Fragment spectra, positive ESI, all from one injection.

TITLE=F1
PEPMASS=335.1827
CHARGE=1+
59.050  8 C3H7O+
95.049  7 C6H7O+
97.065  7 C6H9O+
99.044  8 C5H7O2+
107.085  7 C8H11+
109.065  7 C7H9O+
111.044  9 C6H7O2+
123.080  7
125.096  14
189.112  12 C9H17O4+
207.138  6 C13H19O2+
225.148  6 C13H21O3+
227.128  7 C12H19O4+
335.182  100 C17H28NaO5+ (precursor)
Assignment: Ion C17H28NaO5+, likely [M+Na]+ of C17H28O5; structure open. A better scan would help confirm this. Estimated probability 0.74. Retention 2.5 min.

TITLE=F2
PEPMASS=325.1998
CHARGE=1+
95.086  32 C7H11+
99.044  82 C5H7O2+
107.049  56 C7H7O+
107.086  34 C8H11+
109.065  44 C7H9O+
121.065  30 C8H9O+
123.080  44
125.096  37
131.049  30 C9H7O+
205.122  30 C13H17O2+
209.116  32
289.179  40 C18H25O3+ loss of 2 H2O
307.188  30 C18H27O4+ loss of H2O
325.199  100 C18H29O5+ (precursor)
Assignment: Ion formula C18H29O5+; adduct and structure open. A better scan would help confirm this. Estimated probability 0.91. Retention 2.5 min.

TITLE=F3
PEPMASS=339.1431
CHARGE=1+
93.070  8 C7H9+
95.049  7 C6H7O+
95.086  9 C7H11+
99.044  11 C5H7O2+
107.086  8 C8H11+
109.065  9 C7H9O+
111.080  8 C7H11O+
123.080  10
125.096  8
141.055  16 C7H9O3+
153.055  8 C8H9O3+
153.091  7 C9H13O2+
169.050  100 C8H9O4+
170.057  60 C8H10O4+•
Assignment: Ion C17H23O7+, likely [M+H]+ of C17H22O7; structure open. A better scan would help confirm this. Estimated probability 0.76. Retention 2.5 min.

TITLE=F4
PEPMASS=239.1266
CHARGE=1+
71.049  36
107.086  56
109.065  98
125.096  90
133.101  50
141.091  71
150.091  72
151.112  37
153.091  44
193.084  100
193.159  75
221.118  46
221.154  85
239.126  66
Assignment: Mass differences fit C2H6O to 193.084, C5H8O4 to 107.086. Small ions: 133.101 C10H13+, 107.086 C8H11+. Retention 2.5 min.

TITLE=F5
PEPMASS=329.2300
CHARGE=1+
71.049  57 C4H7O+
81.070  54 C6H9+
93.070  59 C7H9+
95.086  76 C7H11+
99.044  100 C5H7O2+
107.086  69 C8H11+
123.080  85
125.060  54 C7H9O2+
125.096  80
127.075  98 C7H11O2+
127.112  70 C8H15O+
155.107  80 C9H15O2+
189.127  50
295.190  51 C17H27O4+ loss of CH6O
Assignment: Ion C18H33O5+, likely [M+H]+ of C18H32O5; structure open. Estimated probability 0.74. Retention 2.5 min.

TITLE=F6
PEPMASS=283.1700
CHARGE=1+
85.065  8 C5H9O+
93.070  13 C7H9+
99.044  42 C5H7O2+
107.049  100 C7H7O+
108.052  8
109.065  10 C7H9O+
123.080  9
147.080  8 C10H11O+
183.102  11
189.127  11 C13H17O+ loss of C6H6O
205.122  11 C13H17O2+ loss of C6H6
212.079  13
247.133  15
265.143  36
Assignment: Ion formula probably C19H23O2+. Estimated probability 0.58. Retention 2.5 min.

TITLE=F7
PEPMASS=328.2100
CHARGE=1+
71.049  57 C4H7O+
81.070  72 C6H9+
93.070  73 C7H9+
95.049  58 C6H7O+
95.085  99 C7H11+
97.065  60 C6H9O+
99.044  88 C5H7O2+
107.086  81 C8H11+
109.065  70 C7H9O+
121.101  58
123.080  96
125.096  100
127.075  61 C7H11O2+
135.080  56
Assignment: Ion formula probably C17H30NO5+. A better scan would help confirm this. Estimated probability 0.85. Retention 2.6 min.

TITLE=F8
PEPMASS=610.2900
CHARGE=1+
69.034  9 C4H5O+
87.044  9 C4H7O2+
97.028  15 C5H5O2+
115.039  23 C5H7O3+
133.050  16 C5H9O4+
211.075  34 C14H11O2+
225.091  10 C15H13O2+
235.075  8 C16H11O2+
281.153  100 C19H21O2+
282.156  21
299.164  9 C19H23O3+
305.153  19 C21H21O2+
323.163  8 C21H23O3+
347.164  17
Assignment: Tentatively Aceroside III, OCC1(O)COC(OCC2OC(OC3CCCCc4ccc(O)c(c4)Oc4ccc(cc4)CC3)C(O)C(O)C2O)C1O or a related isomer (C30H40O12, [M+NH4]+). Estimated probability 0.52. Retention 2.6 min.
Chance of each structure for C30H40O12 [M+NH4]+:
- Aceroside III, OCC1(O)COC(OCC2OC(OC3CCCCc4ccc(O)c(c4)Oc4ccc(cc4)CC3)C(O)C(O)C2O)C1O (0.34)
- OCC1(O)COC(OCC2OC(OC3CCCCc4ccc(O)c(c4)Oc4cccc(c4)CC3)C(O)C(O)C2O)C1O (0.13)
- something else (0.53)

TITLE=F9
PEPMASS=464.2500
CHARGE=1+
89.060  18 C4H9O2+
95.086  16 C7H11+
97.101  13 C7H13+
107.085  13 C8H11+
123.080  15
125.096  29
189.112  16 C9H17O4+
227.128  35 C12H19O4+
237.110  100
238.113  18
241.107  14 C12H17O5+
245.138  24 C12H21O5+
249.146  14
411.199  14 C21H31O8+ loss of 2 H2O + NH3
Assignment: Ion C21H38NO10+, likely [M+NH4]+ of C21H34O10; structure open. Estimated probability 0.90. Retention 2.6 min.

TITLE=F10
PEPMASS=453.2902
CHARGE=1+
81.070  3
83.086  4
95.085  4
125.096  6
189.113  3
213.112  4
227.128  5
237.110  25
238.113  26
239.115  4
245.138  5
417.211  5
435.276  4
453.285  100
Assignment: Small ions: 95.085 C7H11+, 83.086 C6H11+, 81.070 C6H9+. Formula candidates: C23H41N4O3S+ (score 0.17, explains 95%). Retention 2.6 min.

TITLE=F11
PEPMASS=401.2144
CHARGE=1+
93.070  11 C7H9+
95.085  9 C7H11+
97.065  100 C6H9O+
97.101  22 C7H13+
99.044  18 C5H7O2+
107.085  11 C8H11+
111.080  19 C7H11O+
125.096  36
139.075  40 C8H11O2+
153.091  9 C9H13O2+
183.102  10 C10H15O3+
189.112  30 C9H17O4+
245.138  63
349.201  11
Assignment: Ion formula probably C16H29N6O6+. This spectrum alone may not be enough to confirm it. Estimated probability 0.64. Retention 2.6 min.

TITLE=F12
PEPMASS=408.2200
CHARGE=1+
83.086  37 C6H11+
111.080  26 C7H11O+
125.096  53
143.070  44 C7H11O3+
175.097  28 C8H15O4+
189.112  36 C9H17O4+
199.096  40 C10H15O4+
213.112  100 C11H17O4+
217.107  26 C10H17O5+
227.128  54 C12H19O4+
231.122  34 C11H19O5+
245.138  83 C12H21O5+
251.125  28
373.186  85 C18H29O8+ loss of H2O + NH3
Assignment: Ion C18H34NO9+, likely [M+NH4]+ of C18H30O9; structure open. Estimated probability 0.80. Retention 2.6 min.

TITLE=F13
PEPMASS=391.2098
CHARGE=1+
59.050  14 C3H7O+
83.086  6 C6H11+
99.044  6 C5H7O2+
107.085  6 C8H11+
111.080  6 C7H11O+
123.080  6
125.096  10
143.070  6 C7H11O3+
149.023  5 C8H5O3+
167.070  6 C9H11O3+
189.112  6 C9H17O4+
213.112  10 C11H17O4+
373.197  13
391.211  100 C22H31O6+ (precursor)
Assignment: Ion formula probably C22H31O6+. A better scan would help confirm this. Estimated probability 0.70. Retention 2.6 min.

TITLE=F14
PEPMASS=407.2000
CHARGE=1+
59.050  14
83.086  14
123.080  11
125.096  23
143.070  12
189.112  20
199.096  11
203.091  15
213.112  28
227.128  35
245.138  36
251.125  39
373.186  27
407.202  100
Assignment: Small ions: 83.086 C6H11+, 59.050 C3H7O+. Formula candidates: C17H31N2O9+ (score 0.21, explains 94%). Retention 2.6 min.

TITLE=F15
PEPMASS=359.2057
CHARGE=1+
55.055  34 C4H7+
59.050  32 C3H7O+
69.070  36 C5H9+
71.049  31 C4H7O+
83.086  100 C6H11+
97.101  30 C7H13+
99.044  33 C5H7O2+
107.085  37 C8H11+
111.080  51 C7H11O+
125.096  51
143.070  38 C7H11O3+
143.107  28 C8H15O2+
175.097  32 C8H15O4+
231.122  24 C11H19O5+
Assignment: Ion C18H31O7+, likely [M+H]+ of C18H30O7; structure open. Estimated probability 0.79. Retention 2.6 min.

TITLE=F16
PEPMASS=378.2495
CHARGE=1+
55.055  12 C4H7+
59.050  100 C3H7O+
69.070  10 C5H9+
83.049  10 C5H7O+
83.086  22 C6H11+
99.044  10 C5H7O2+
101.060  9 C5H9O2+
107.085  9 C8H11+
111.080  13 C7H11O+
125.096  16
143.070  15 C7H11O3+
175.097  9 C8H15O4+
231.122  11 C11H19O5+
359.207  11
Assignment: Ion C18H36NO7+, likely [M+NH4]+ of C18H32O7; structure open. Estimated probability 0.87. Retention 2.6 min.

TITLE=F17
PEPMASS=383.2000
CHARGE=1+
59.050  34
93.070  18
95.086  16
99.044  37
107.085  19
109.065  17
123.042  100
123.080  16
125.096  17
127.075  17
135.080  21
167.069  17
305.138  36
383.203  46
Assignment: Small ions: 107.085 C8H11+, 95.086 C7H11+, 93.070 C7H9+, 59.050 C3H7O+. Retention 2.6 min.

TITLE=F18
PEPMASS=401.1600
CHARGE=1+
93.070  39 C7H9+
95.086  40 C7H11+
99.044  100 C5H7O2+
107.085  37 C8H11+
109.065  46 C7H9O+
123.080  43
125.096  47
153.091  32 C9H13O2+
165.091  47 C10H13O2+
167.070  58 C9H11O3+
183.102  58 C10H15O3+
315.086  33 C17H15O6+ loss of C5H10O
330.110  61 C18H18O6+•
349.201  58
Assignment: Ion C22H25O7+, likely [M+H]+ of C22H24O7; structure open. Estimated probability 0.74. Retention 2.6 min.

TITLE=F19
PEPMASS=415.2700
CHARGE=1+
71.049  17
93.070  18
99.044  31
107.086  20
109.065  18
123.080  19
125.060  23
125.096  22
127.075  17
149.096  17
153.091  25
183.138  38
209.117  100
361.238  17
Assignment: Mass differences fit 3 H2O to 361.238. Small ions: 107.086 C8H11+, 93.070 C7H9+. Formula candidates: C22H39O7+ (score 0.50, explains 100%); C23H35N4O3+ (score 0.09, explains 100%). Retention 2.6 min.

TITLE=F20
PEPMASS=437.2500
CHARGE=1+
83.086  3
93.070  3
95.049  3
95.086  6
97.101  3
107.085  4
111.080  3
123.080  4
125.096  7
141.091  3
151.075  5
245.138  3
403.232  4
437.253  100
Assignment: Small ions: 107.085 C8H11+, 97.101 C7H13+, 95.086 C7H11+, 93.070 C7H9+, 83.086 C6H11+. Formula candidates: C24H37O7+ (score 0.23, explains 95%). Retention 2.6 min.

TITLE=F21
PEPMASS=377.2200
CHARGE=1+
59.050  100 C3H7O+
69.070  24 C5H9+
71.049  34 C4H7O+
95.085  20 C7H11+
97.101  30 C7H13+
99.044  31 C5H7O2+
107.085  30 C8H11+
109.065  21 C7H9O+
125.096  63
137.060  22 C8H9O2+
153.091  22 C9H13O2+
189.112  47 C9H17O4+
227.128  26 C12H19O4+
245.138  78 C12H21O5+
Assignment: Ion formula probably C18H33O8+. Retention 2.6 min.

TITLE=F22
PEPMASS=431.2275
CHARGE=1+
81.070  41 C6H9+
83.086  25 C6H11+
95.085  37 C7H11+
97.101  73 C7H13+
107.085  30 C8H11+
123.080  85
125.096  100
127.075  20 C7H11O2+
151.075  56 C9H11O2+
189.112  63 C9H17O4+
209.117  24 C12H17O3+
227.128  38 C12H19O4+
245.138  25 C12H21O5+
287.148  45 C14H23O6+
Assignment: Ion formula probably C21H35O9+. Retention 2.6 min.

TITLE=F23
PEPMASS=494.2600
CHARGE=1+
95.049  10 C6H7O+
97.101  21 C7H13+
107.085  14 C8H11+
123.080  24
125.096  46
151.075  34 C9H11O2+
179.070  26 C10H11O3+
189.112  29 C9H17O4+
227.128  100 C12H19O4+
228.131  15
245.138  30 C12H21O5+
271.117  45 C13H19O6+
441.211  26 C22H33O9+ loss of 2 H2O + NH3
459.220  21 C22H35O10+ loss of H2O + NH3
Assignment: Ion C22H40NO11+, likely [M+NH4]+ of C22H36O11; structure open. Estimated probability 0.77. Retention 2.7 min.

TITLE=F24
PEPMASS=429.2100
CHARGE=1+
83.086  14 C6H11+
93.070  27 C7H9+
97.101  35 C7H13+
99.044  17 C5H7O2+
107.085  20 C8H11+
111.080  22 C7H11O+
121.065  20 C8H9O+
123.080  12
125.096  49
139.075  100 C8H11O2+
167.070  49 C9H11O3+
189.112  20 C9H17O4+
227.128  27 C12H19O4+
429.210  19 C21H33O9+ (precursor)
Assignment: Ion formula probably C21H33O9+. A better scan would help confirm this. Estimated probability 0.89. Retention 2.7 min.

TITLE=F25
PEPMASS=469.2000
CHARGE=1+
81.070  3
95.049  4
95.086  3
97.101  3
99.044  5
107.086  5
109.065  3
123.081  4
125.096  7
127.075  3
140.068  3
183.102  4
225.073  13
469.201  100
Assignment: Small ions: 107.086 C8H11+, 97.101 C7H13+, 95.086 C7H11+, 81.070 C6H9+. Retention 2.7 min.

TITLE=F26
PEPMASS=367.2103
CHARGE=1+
59.050  15 C3H7O+
81.070  14 C6H9+
93.070  14 C7H9+
95.085  14 C7H11+
99.044  34 C5H7O2+
107.086  19 C8H11+
109.065  16 C7H9O+
123.042  18
123.080  14
125.096  17
165.091  13 C10H13O2+
267.157  21
349.201  14 C20H29O5+ loss of H2O
367.210  100 C20H31O6+ (precursor)
Assignment: Ion C20H31O6+, likely [M+H]+ of C20H30O6; structure open. A better scan would help confirm this. Estimated probability 0.77. Retention 2.7 min.

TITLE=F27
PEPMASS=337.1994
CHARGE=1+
85.065  14 C5H9O+
93.070  15 C7H9+
95.049  15 C6H7O+
95.085  19 C7H11+
99.044  18 C5H7O2+
107.085  27 C8H11+
109.065  22 C7H9O+
111.080  14 C7H11O+
123.080  21
125.096  36
143.107  27 C8H15O2+
149.096  15 C10H13O+
165.090  14 C10H13O2+
337.199  100 C19H29O5+ (precursor)
Assignment: Ion formula probably C19H29O5+. Another ion of the same compound would help confirm this. Estimated probability 0.58. Retention 2.7 min.

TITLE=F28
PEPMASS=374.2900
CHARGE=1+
95.085  31 C7H11+
99.044  44 C5H7O2+
107.085  48 C8H11+
109.101  35 C8H13+
123.080  41
125.096  66
127.112  51 C8H15O+
155.107  47 C9H15O2+
169.122  30 C10H17O2+
193.159  57 C13H21O+
211.169  90 C13H23O2+
275.200  34 C18H27O2+ loss of C2H13NO3
293.210  66 C18H29O3+ loss of C2H11NO2
311.221  100 C18H31O4+ loss of C2H9NO
Assignment: Ion C20H40NO5+, likely [M+NH4]+ of C20H36O5; structure open. A better scan would help confirm this. Estimated probability 0.83. Retention 2.7 min.

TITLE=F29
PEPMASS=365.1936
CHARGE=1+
81.070  8 C6H9+
85.065  9 C5H9O+
95.049  9 C6H7O+
95.086  9 C7H11+
99.044  15 C5H7O2+
99.080  8 C6H11O+
107.086  9 C8H11+
109.065  9 C7H9O+
123.080  11
125.096  9
151.076  8 C9H11O2+
165.091  9 C10H13O2+
347.185  10 C20H27O5+ loss of H2O
365.193  100 C20H29O6+ (precursor)
Assignment: Ion formula C20H29O6+; adduct and structure open. A better scan would help confirm this. Estimated probability 0.95. Retention 2.7 min.

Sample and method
Organism or sample type: Homo sapiens
Instrument: Q Exactive
Sample: time: day 2; method: C18 reverse phase, positive ESI, Q Exactive; extract: ethanol-water (9:1); material: oral cavity swab
Repository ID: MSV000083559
